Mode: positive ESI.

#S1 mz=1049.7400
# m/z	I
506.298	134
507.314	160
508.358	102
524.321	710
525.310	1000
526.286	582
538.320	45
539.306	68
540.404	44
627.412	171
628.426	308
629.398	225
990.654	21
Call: Ion formula probably C52H109N2O14P2+. What was isolated is the M+2 isotope of that ion. Eluted at 9.0 min.

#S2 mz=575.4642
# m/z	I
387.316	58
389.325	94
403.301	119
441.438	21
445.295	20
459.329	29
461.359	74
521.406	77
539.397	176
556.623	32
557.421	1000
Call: Ion formula C36H63O5+; adduct and structure open. This scan alone may not settle the call. Some main peaks are unassigned, so the spectrum may be mixed. Eluted at 8.5 min.

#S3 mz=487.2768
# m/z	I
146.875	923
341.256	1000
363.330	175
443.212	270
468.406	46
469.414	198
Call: Ion formula probably C23H45NaO7P+. This scan alone may not settle the call. Eluted at 9.0 min.

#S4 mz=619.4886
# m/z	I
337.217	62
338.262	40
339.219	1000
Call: Ion formula probably C36H68NaO6+. This scan alone may not settle the call. Eluted at 8.7 min.

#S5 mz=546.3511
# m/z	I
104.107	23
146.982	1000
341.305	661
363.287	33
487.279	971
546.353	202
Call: Likely the lipid LPC 18:0 (C26H54NO7P, [M+Na]+). Eluted at 8.6 min.
Peak formulas, by exact mass: m/z 146.982 C2H5NaO4P+ | m/z 341.305 C21H41O3+ | m/z 487.279 C23H45NaO7P+ (C3H9N lost) | m/z 546.353 C26H54NNaO7P+ precursor

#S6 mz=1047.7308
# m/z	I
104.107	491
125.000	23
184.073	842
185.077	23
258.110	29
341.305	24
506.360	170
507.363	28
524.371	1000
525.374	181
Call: Ion formula C52H109N2O14P2+; adduct and structure open. Likely class: Glycerophospholipids. Eluted at 8.9 min.
Peak formulas, by exact mass: m/z 104.107 C5H14NO+ | m/z 184.073 C5H15NO4P+

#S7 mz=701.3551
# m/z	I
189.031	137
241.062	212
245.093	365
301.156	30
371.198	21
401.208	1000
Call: Ion formula probably C35H59O10P2+. Eluted at 8.5 min.
Peak formulas, by exact mass: m/z 189.031 C7H10O4P+ | m/z 241.062 C11H14O4P+ | m/z 245.093 C11H18O4P+ | m/z 401.208 C20H34O6P+

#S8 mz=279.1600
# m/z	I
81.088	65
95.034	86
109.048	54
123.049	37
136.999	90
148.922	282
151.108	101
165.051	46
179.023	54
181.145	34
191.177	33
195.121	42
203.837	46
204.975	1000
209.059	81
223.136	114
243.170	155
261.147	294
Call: Low-mass fragments fit 95.034 C3H3N4+. No formula scored well. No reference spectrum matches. Eluted at 8.8 min.

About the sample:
Organism or sample type: Homo sapiens
MS platform: LTQ Velos ETD
Method: LC-MS/MS lipidomics positive mode
Clinical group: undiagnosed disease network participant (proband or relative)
Material: blood plasma
Dataset: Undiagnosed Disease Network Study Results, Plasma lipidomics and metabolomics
